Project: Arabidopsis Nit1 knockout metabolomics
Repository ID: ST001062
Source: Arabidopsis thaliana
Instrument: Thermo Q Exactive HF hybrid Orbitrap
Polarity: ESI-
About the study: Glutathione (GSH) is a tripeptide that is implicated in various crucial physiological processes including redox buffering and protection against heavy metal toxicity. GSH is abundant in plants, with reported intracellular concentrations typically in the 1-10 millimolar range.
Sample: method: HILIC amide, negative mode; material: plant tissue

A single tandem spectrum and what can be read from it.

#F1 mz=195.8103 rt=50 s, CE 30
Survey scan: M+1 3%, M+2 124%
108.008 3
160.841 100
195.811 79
Likely inorganic or metal-containing ion. A better scan would help confirm this. (p = 0.77)
